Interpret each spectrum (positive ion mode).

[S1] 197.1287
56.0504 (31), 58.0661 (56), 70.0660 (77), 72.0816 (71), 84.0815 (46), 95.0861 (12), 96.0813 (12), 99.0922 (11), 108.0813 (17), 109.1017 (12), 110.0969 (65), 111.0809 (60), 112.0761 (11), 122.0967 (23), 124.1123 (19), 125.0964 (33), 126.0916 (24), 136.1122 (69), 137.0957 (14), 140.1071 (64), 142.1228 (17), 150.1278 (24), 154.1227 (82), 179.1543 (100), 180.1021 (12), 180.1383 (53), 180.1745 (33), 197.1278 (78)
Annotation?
Ion formula probably C10H17N2O2+. Estimated probability 0.57. The spectrum may be mixed. Eluted at 19.1 min. CE 40.
Chance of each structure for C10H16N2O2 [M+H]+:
0.04 CC12CNCC(C)(CN(C=O)C1)C2=O
0.03 spiro[1,3-oxazinane-6,3'-1-azabicyclo[2.2.2]octane]-2-one, O=C1NCCC2(CN3CCC2CC3)O1
0.03 11-oxa-8,13-diazadispiro[3.0.55.34]tridecan-12-one, O=C1NC2(CCC2)C2(CCNCC2)O1
0.90 none of these
Annotated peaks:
56.0504 C3H6N+ (C7H11NO2 lost)
58.0661 C3H8N+ (C7H9NO2 lost)
70.0660 C4H8N+ (C6H9NO2 lost)
72.0816 C4H10N+ (C6H7NO2 lost)
84.0815 C5H10N+ (C5H7NO2 lost)
95.0861 C7H11+ (C3H6N2O2 lost)
96.0813 C6H10N+ (C4H7NO2 lost)
99.0922 C5H11N2+ (C5H6O2 lost)
108.0813 C7H10N+ (C3H7NO2 lost)
109.1017 C8H13+ (C2H4N2O2 lost)
110.0969 C7H12N+ (C3H5NO2 lost)
111.0809 C7H11O+ (C3H6N2O lost)
112.0761 C6H10NO+ (C4H7NO lost)
124.1123 C8H14N+ (C2H3NO2 lost)
125.0964 C8H13O+ (C2H4N2O lost)
126.0916 C7H12NO+ (C3H5NO lost)
136.1122 C9H14N+ (CH3NO2 lost)
140.1071 C8H14NO+ (C2H3NO lost)
142.1228 C8H16NO+ (C2HNO lost)
154.1227 C9H16NO+ (HNCO lost)
180.1021 C10H14NO2+ (NH3 lost)
197.1278 C10H17N2O2+ (precursor)

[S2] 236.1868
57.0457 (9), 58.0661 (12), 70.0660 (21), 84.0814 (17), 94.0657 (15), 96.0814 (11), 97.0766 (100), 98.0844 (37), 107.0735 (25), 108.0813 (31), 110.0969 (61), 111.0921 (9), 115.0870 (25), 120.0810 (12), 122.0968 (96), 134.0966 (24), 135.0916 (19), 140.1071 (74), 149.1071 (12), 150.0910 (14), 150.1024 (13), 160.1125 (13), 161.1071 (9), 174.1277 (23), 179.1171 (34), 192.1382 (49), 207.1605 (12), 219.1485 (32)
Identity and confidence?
Low-mass fragments fit 111.0921 C6H11N2+, 97.0766 C5H9N2+, 58.0661 C3H8N+, 57.0457 C2H5N2+. Formula candidates: C12H22N5+ (score 0.14, explains 84%). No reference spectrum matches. The spectrum may be mixed. Eluted at 19.1 min. CE 40.

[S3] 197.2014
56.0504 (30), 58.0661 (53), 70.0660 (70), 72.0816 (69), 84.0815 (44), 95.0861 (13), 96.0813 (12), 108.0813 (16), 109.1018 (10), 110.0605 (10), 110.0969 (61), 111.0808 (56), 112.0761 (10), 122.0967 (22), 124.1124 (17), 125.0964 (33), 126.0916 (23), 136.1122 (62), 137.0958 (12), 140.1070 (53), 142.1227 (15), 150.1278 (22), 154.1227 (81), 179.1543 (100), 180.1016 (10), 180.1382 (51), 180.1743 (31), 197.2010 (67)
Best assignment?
Losses from the precursor: NH3 to 180.1743. Low-mass fragments fit 124.1124 C8H14N+, 110.0969 C7H12N+, 109.1018 C8H13+, 96.0813 C6H10N+, 95.0861 C7H11+, 84.0815 C5H10N+, 72.0816 C4H10N+, 70.0660 C4H8N+, 58.0661 C3H8N+, 56.0504 C3H6N+. Often a marker: 84.0815 (lysine or pipecolate immonium), 70.0660 (proline immonium); isomers are possible. Formula: undetermined. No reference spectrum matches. The spectrum may be mixed. Eluted at 19.1 min. CE 40.

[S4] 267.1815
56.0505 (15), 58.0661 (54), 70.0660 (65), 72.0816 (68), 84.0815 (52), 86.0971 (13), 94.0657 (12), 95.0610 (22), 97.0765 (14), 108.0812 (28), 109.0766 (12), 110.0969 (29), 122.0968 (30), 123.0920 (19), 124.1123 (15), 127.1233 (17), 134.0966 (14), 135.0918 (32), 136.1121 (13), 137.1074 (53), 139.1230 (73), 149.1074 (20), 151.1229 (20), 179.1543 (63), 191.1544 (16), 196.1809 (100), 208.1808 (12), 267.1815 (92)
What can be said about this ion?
Low-mass fragments fit 139.1230 C8H15N2+, 137.1074 C8H13N2+, 136.1121 C9H14N+, 127.1233 C7H15N2+, 124.1123 C8H14N+, 123.0920 C7H11N2+, 110.0969 C7H12N+, 109.0766 C6H9N2+, 108.0812 C7H10N+, 97.0765 C5H9N2+, 95.0610 C5H7N2+, 94.0657 C6H8N+, 86.0971 C5H12N+, 84.0815 C5H10N+, 72.0816 C4H10N+, 70.0660 C4H8N+, 58.0661 C3H8N+, 56.0505 C3H6N+. Often a marker: 84.0815 (lysine or pipecolate immonium), 70.0660 (proline immonium); isomers are possible. Formula: undetermined. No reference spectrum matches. The spectrum may be mixed. Eluted at 19.1 min. CE 40.

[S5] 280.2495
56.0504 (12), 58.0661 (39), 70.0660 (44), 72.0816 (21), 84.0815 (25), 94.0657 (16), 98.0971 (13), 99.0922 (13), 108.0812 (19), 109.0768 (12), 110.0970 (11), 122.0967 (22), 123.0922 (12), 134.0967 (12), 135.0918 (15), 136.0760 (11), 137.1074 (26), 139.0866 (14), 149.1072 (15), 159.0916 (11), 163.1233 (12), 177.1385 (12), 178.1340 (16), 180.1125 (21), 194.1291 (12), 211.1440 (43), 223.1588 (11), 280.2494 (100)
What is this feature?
Low-mass fragments fit 163.1233 C10H15N2+, 137.1074 C8H13N2+, 123.0922 C7H11N2+, 109.0768 C6H9N2+, 99.0922 C5H11N2+, 72.0816 C4H10N+, 70.0660 C4H8N+, 58.0661 C3H8N+, 56.0504 C3H6N+. Often a marker: 70.0660 (proline immonium); isomers are possible. Formula: undetermined. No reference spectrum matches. The spectrum may be mixed. Eluted at 19.1 min. CE 40.

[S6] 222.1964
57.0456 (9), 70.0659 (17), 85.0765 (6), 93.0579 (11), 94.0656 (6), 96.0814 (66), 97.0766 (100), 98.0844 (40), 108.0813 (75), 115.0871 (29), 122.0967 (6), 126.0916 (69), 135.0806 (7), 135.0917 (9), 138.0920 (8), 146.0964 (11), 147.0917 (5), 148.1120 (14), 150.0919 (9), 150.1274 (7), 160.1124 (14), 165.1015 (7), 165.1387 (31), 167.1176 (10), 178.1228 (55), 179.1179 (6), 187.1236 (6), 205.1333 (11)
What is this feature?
Ion formula probably C13H24N3+. Another ion of the same compound would help confirm this. Estimated probability 0.88. The spectrum may be mixed. Eluted at 19.1 min. CE 40.
Annotated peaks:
57.0456 C2H5N2+ (C11H19N lost)
70.0659 C4H8N+ (C9H16N2 lost)
85.0765 C4H9N2+ (C9H15N lost)
93.0579 C6H7N+•
94.0656 C6H8N+ (C7H16N2 lost)
96.0814 C6H10N+ (C7H14N2 lost)
97.0766 C5H9N2+ (C8H15N lost)
108.0813 C7H10N+ (C6H14N2 lost)
148.1120 C10H14N+ (C3H10N2 lost)
165.1387 C10H17N2+ (C3H7N lost)

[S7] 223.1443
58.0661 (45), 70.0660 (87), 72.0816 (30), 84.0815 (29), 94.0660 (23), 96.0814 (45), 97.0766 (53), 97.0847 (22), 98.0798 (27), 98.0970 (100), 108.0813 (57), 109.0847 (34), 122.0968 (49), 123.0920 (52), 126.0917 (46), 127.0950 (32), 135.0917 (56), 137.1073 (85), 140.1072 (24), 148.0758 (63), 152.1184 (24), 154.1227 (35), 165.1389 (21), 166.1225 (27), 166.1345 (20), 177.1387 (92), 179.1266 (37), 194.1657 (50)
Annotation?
Ion formula probably C12H19N2O2+. Estimated probability 0.54. The spectrum may be mixed. Eluted at 19.1 min. CE 40.
Annotated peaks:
58.0661 C3H8N+ (C9H11NO2 lost)
70.0660 C4H8N+ (C8H11NO2 lost)
72.0816 C4H10N+ (C8H9NO2 lost)
84.0815 C5H10N+ (C7H9NO2 lost)
94.0660 C6H8N+ (C6H11NO2 lost)
96.0814 C6H10N+ (C6H9NO2 lost)
97.0766 C5H9N2+ (C7H10O2 lost)
98.0970 C6H12N+ (C6H7NO2 lost)
108.0813 C7H10N+ (C5H9NO2 lost)
123.0920 C7H11N2+ (C5H8O2 lost)
126.0917 C7H12NO+ (C5H7NO lost)
137.1073 C8H13N2+ (C4H6O2 lost)
140.1072 C8H14NO+ (C4H5NO lost)
148.0758 C9H10NO+ (C3H9NO lost)
154.1227 C9H16NO+ (C3H3NO lost)
165.1389 C10H17N2+ (C2H2O2 lost)
177.1387 C11H17N2+ (CH2O2 lost)

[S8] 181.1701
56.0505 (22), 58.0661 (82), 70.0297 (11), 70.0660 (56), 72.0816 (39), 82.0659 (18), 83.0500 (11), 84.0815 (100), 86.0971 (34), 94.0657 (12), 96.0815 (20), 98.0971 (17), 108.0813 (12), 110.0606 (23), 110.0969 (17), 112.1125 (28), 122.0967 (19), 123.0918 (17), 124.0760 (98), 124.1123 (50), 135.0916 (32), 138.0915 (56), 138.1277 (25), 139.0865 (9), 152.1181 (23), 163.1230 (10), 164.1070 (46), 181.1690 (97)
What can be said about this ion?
Ion formula probably C11H21N2+. Estimated probability 0.51. The spectrum may be mixed. Eluted at 19.1 min. CE 40.
Annotated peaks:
56.0505 C3H6N+ (C8H15N lost)
58.0661 C3H8N+ (C8H13N lost)
70.0660 C4H8N+ (C7H13N lost)
72.0816 C4H10N+ (C7H11N lost)
82.0659 C5H8N+ (C6H13N lost)
84.0815 C5H10N+ (C6H11N lost)
86.0971 C5H12N+ (C6H9N lost)
94.0657 C6H8N+ (C5H13N lost)
96.0815 C6H10N+ (C5H11N lost)
98.0971 C6H12N+ (C5H9N lost)
108.0813 C7H10N+ (C4H11N lost)
110.0969 C7H12N+ (C4H9N lost)
112.1125 C7H14N+ (C4H7N lost)
123.0918 C7H11N2+ (C4H10 lost)
124.1123 C8H14N+ (C3H7N lost)
138.1277 C9H16N+ (C2H5N lost)
181.1690 C11H21N2+ (precursor)

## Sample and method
Source: Mus musculus
Mass spectrometer: Thermo Q Exactive Plus Orbitrap
Material: heart
Genotype: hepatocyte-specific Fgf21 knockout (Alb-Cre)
Method: positive ion mode, reversed phase C18
Time: 8 weeks post-surgery
Treatment: transverse aortic constriction
Run details: surgery: TAC
Dataset: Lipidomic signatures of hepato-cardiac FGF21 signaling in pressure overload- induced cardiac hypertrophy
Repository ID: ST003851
